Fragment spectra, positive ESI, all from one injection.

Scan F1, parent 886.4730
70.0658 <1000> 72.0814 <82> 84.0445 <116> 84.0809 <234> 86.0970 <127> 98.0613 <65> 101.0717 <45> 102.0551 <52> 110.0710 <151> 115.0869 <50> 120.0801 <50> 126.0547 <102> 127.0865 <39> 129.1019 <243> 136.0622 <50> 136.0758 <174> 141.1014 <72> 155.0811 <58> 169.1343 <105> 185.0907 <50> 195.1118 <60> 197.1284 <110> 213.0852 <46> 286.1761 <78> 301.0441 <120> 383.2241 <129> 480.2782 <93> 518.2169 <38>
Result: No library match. Formula: undetermined. Low-mass fragments fit 169.1343 C9H17N2O+, 136.0758 C8H10NO+, 115.0869 C5H11N2O+, 110.0710 C5H8N3+, 102.0551 C4H8NO2+, 86.0970 C5H12N+, 84.0809 C5H10N+, 84.0445 C4H6NO+, 72.0814 C4H10N+, 70.0658 C4H8N+.

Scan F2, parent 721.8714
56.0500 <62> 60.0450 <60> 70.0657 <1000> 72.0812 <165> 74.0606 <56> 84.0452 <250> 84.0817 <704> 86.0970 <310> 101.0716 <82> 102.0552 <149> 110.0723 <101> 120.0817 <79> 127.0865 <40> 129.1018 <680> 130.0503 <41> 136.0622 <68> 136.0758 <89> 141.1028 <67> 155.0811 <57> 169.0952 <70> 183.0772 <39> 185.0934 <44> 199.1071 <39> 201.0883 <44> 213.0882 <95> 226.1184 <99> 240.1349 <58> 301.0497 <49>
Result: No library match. Formula: undetermined. Low-mass fragments fit 136.0758 C8H10NO+, 102.0552 C4H8NO2+, 101.0716 C4H9N2O+, 86.0970 C5H12N+, 84.0452 C4H6NO+, 74.0606 C3H8NO+, 72.0812 C4H10N+, 70.0657 C4H8N+, 60.0450 C2H6NO+, 56.0500 C3H6N+.

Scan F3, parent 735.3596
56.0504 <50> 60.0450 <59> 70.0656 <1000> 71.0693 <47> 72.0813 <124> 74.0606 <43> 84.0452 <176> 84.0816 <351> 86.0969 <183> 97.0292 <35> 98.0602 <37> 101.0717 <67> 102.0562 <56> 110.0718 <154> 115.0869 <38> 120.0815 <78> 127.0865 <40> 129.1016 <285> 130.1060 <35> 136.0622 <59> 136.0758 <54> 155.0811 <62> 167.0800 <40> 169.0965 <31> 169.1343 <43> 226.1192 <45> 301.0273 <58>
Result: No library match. Formula: undetermined. Low-mass fragments fit 136.0758 C8H10NO+, 101.0717 C4H9N2O+, 86.0969 C5H12N+, 84.0816 C5H10N+, 84.0452 C4H6NO+, 72.0813 C4H10N+, 70.0656 C4H8N+, 60.0450 C2H6NO+.

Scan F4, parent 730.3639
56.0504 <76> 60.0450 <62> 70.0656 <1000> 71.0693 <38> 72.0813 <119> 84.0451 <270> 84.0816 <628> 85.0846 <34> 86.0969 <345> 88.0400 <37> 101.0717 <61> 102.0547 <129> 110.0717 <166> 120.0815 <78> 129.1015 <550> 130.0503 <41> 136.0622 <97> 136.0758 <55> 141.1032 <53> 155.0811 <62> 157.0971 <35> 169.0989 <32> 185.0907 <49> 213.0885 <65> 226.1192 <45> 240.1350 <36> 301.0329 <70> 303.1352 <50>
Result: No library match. Formula: undetermined. Low-mass fragments fit 136.0758 C8H10NO+, 102.0547 C4H8NO2+, 101.0717 C4H9N2O+, 86.0969 C5H12N+, 84.0816 C5H10N+, 84.0451 C4H6NO+, 72.0813 C4H10N+, 70.0656 C4H8N+, 60.0450 C2H6NO+.

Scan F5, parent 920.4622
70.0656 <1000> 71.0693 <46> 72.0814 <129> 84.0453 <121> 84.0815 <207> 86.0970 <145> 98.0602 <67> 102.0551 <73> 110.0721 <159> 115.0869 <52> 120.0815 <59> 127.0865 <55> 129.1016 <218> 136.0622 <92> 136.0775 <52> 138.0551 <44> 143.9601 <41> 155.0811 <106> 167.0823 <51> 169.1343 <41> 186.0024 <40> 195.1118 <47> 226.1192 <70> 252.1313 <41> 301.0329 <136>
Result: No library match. Formula: undetermined. Low-mass fragments fit 115.0869 C5H11N2O+, 102.0551 C4H8NO2+, 98.0602 C5H8NO+, 86.0970 C5H12N+, 84.0815 C5H10N+, 72.0814 C4H10N+, 70.0656 C4H8N+.

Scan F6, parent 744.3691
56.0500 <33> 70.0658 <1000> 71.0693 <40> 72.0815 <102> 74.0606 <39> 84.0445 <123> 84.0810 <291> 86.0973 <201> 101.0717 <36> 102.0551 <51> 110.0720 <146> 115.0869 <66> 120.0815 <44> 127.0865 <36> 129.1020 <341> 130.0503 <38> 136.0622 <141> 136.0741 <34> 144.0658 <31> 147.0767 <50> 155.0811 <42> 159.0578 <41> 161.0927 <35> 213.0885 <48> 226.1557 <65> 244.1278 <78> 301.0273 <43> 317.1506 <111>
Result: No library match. Formula: undetermined. Low-mass fragments fit 147.0767 C5H11N2O3+, 115.0869 C5H11N2O+, 102.0551 C4H8NO2+, 84.0810 C5H10N+, 84.0445 C4H6NO+, 72.0815 C4H10N+, 70.0658 C4H8N+.

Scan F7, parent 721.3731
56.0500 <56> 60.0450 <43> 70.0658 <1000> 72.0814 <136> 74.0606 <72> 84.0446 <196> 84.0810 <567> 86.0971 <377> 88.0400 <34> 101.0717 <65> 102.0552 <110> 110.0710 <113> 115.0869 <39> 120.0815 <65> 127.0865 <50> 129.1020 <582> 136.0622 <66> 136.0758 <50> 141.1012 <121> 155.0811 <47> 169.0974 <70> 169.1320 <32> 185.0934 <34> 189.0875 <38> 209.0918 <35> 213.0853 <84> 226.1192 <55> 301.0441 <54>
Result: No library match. Formula: undetermined. Low-mass fragments fit 169.0974 C8H13N2O2+, 136.0758 C8H10NO+, 110.0710 C5H8N3+, 102.0552 C4H8NO2+, 101.0717 C4H9N2O+, 86.0971 C5H12N+, 84.0810 C5H10N+, 84.0446 C4H6NO+, 74.0606 C3H8NO+, 72.0814 C4H10N+, 70.0658 C4H8N+, 56.0500 C3H6N+.

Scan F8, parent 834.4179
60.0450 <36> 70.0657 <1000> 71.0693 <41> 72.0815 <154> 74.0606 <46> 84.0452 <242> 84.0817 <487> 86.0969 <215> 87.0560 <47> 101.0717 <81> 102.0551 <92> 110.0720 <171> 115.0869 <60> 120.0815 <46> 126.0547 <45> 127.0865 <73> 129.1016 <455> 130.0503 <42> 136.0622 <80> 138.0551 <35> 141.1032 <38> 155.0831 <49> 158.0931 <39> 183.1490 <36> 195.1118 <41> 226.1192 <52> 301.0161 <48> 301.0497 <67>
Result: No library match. Formula: undetermined. Low-mass fragments fit 115.0869 C5H11N2O+, 102.0551 C4H8NO2+, 101.0717 C4H9N2O+, 86.0969 C5H12N+, 84.0452 C4H6NO+, 72.0815 C4H10N+, 70.0657 C4H8N+.

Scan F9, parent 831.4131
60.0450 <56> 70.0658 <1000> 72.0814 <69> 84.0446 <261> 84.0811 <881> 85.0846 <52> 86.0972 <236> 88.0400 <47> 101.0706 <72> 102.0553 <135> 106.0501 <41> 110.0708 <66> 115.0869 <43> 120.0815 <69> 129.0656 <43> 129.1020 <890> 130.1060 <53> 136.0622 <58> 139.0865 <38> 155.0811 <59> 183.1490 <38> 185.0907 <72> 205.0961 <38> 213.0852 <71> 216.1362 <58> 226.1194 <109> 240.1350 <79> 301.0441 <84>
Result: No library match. Formula: undetermined. Low-mass fragments fit 110.0708 C5H8N3+, 102.0553 C4H8NO2+, 101.0706 C4H9N2O+, 86.0972 C5H12N+, 84.0811 C5H10N+, 84.0446 C4H6NO+, 72.0814 C4H10N+, 70.0658 C4H8N+, 60.0450 C2H6NO+.

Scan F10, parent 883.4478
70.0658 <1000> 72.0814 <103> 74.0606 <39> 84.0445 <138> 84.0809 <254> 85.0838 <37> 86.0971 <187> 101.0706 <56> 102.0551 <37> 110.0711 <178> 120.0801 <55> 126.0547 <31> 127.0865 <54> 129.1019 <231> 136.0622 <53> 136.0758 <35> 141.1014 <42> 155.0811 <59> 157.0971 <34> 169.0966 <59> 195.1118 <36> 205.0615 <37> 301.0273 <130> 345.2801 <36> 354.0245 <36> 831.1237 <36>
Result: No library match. Formula: undetermined. Low-mass fragments fit 110.0711 C5H8N3+, 101.0706 C4H9N2O+, 86.0971 C5H12N+, 84.0809 C5H10N+, 84.0445 C4H6NO+, 72.0814 C4H10N+, 70.0658 C4H8N+.

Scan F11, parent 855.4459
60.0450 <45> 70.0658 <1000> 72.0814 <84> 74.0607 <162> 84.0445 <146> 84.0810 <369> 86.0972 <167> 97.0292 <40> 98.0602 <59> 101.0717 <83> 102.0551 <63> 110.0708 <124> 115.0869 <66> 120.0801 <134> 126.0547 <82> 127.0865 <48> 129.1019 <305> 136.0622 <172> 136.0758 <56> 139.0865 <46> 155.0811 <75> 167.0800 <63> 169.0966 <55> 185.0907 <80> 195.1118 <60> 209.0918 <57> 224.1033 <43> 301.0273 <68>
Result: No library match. Formula: undetermined. Low-mass fragments fit 136.0758 C8H10NO+, 115.0869 C5H11N2O+, 110.0708 C5H8N3+, 102.0551 C4H8NO2+, 101.0717 C4H9N2O+, 98.0602 C5H8NO+, 86.0972 C5H12N+, 84.0810 C5H10N+, 84.0445 C4H6NO+, 74.0607 C3H8NO+, 72.0814 C4H10N+, 70.0658 C4H8N+.

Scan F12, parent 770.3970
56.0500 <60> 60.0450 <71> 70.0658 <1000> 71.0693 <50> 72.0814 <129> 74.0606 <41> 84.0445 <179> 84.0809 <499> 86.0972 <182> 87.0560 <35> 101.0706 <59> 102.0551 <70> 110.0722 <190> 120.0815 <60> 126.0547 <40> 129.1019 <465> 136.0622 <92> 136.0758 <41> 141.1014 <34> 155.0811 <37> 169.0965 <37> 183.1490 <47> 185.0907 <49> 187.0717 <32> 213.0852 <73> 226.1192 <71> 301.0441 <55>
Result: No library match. Formula: undetermined. Low-mass fragments fit 102.0551 C4H8NO2+, 101.0706 C4H9N2O+, 86.0972 C5H12N+, 84.0809 C5H10N+, 84.0445 C4H6NO+, 72.0814 C4H10N+, 70.0658 C4H8N+, 60.0450 C2H6NO+, 56.0500 C3H6N+.

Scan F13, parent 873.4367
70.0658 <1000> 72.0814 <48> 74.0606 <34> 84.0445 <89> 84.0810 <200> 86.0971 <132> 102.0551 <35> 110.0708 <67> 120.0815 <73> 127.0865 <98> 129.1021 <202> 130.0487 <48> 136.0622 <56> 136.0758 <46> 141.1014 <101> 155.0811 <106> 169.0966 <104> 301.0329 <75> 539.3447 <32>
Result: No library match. Formula: undetermined. Low-mass fragments fit 110.0708 C5H8N3+, 86.0971 C5H12N+, 84.0810 C5H10N+, 84.0445 C4H6NO+, 70.0658 C4H8N+.

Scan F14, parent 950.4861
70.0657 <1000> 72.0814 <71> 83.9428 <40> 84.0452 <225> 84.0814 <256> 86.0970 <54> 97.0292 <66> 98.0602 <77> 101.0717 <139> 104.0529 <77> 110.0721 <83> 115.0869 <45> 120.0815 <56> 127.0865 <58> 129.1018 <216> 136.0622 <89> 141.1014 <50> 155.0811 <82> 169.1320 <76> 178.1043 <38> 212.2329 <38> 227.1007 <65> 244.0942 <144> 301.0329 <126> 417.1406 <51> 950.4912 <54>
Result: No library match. Formula: undetermined. Low-mass fragments fit 101.0717 C4H9N2O+, 98.0602 C5H8NO+, 97.0292 C5H5O2+, 86.0970 C5H12N+, 84.0814 C5H10N+, 84.0452 C4H6NO+, 72.0814 C4H10N+, 70.0657 C4H8N+.

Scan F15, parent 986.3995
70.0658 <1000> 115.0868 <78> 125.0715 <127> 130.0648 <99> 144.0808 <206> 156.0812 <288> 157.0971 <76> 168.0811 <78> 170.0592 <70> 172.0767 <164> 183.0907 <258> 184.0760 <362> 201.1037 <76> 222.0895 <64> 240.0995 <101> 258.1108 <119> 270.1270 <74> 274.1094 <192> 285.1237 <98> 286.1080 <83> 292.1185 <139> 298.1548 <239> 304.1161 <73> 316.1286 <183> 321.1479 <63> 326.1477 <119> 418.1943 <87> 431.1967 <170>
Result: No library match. Formula: undetermined. Low-mass fragments fit 156.0812 C11H10N+, 144.0808 C10H10N+, 130.0648 C9H8N+, 125.0715 C6H9N2O+, 115.0868 C5H11N2O+, 70.0658 C4H8N+.

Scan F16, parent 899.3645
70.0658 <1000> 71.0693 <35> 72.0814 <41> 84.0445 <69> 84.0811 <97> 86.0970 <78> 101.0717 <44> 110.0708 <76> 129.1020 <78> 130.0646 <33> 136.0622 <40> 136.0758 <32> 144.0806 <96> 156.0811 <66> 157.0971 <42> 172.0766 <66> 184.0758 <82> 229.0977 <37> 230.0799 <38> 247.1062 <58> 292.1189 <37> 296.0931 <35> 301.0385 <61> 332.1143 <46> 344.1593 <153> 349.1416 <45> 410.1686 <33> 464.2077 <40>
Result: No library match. Formula: undetermined. Low-mass fragments fit 156.0811 C11H10N+, 144.0806 C10H10N+, 110.0708 C5H8N3+, 86.0970 C5H12N+, 84.0811 C5H10N+, 84.0445 C4H6NO+, 70.0658 C4H8N+.

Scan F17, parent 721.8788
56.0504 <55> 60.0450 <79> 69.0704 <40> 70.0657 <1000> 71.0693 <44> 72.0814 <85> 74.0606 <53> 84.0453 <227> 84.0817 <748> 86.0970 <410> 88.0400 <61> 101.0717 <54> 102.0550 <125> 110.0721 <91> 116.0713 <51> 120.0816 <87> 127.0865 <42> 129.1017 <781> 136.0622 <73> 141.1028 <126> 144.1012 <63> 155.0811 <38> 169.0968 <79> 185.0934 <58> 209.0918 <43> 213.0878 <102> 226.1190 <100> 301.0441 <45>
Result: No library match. Formula: undetermined. Low-mass fragments fit 116.0713 C5H10NO2+, 102.0550 C4H8NO2+, 101.0717 C4H9N2O+, 88.0400 C3H6NO2+, 86.0970 C5H12N+, 74.0606 C3H8NO+, 72.0814 C4H10N+, 70.0657 C4H8N+, 60.0450 C2H6NO+.

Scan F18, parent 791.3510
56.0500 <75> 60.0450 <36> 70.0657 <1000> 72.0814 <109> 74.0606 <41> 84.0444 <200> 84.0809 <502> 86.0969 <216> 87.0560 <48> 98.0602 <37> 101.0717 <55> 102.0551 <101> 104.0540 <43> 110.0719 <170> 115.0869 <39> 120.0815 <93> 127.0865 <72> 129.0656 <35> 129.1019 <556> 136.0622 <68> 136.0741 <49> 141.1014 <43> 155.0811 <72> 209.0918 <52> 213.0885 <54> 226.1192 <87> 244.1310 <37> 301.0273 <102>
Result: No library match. Formula: undetermined. Low-mass fragments fit 102.0551 C4H8NO2+, 101.0717 C4H9N2O+, 86.0969 C5H12N+, 84.0809 C5H10N+, 84.0444 C4H6NO+, 72.0814 C4H10N+, 70.0657 C4H8N+, 56.0500 C3H6N+.

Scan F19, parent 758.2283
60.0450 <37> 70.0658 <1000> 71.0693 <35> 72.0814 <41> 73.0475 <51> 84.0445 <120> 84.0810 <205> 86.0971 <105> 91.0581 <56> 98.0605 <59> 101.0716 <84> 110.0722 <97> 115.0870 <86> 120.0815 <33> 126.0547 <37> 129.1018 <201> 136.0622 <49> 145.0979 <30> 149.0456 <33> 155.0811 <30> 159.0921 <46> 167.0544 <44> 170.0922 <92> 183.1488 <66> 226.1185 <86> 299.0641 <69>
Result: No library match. Formula: undetermined. Low-mass fragments fit 170.0922 C7H12N3O2+, 115.0870 C5H11N2O+, 101.0716 C4H9N2O+, 98.0605 C5H8NO+, 86.0971 C5H12N+, 84.0810 C5H10N+, 84.0445 C4H6NO+, 70.0658 C4H8N+.

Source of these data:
Study organism: Rattus norvegicus
Instrument: Thermo Q Exactive HF-X Orbitrap
Preparation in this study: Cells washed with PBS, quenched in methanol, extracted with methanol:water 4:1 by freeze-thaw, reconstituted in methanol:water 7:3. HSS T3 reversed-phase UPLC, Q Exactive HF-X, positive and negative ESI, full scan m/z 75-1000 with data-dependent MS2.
Method: positive ion mode, reversed phase HSS T3
Sample: material: Rat H9C2 cell line; chromatography: Reversed phase; ACQUITY UPLC HSS T3 (100 x 2.1mm,1.8um)
Study: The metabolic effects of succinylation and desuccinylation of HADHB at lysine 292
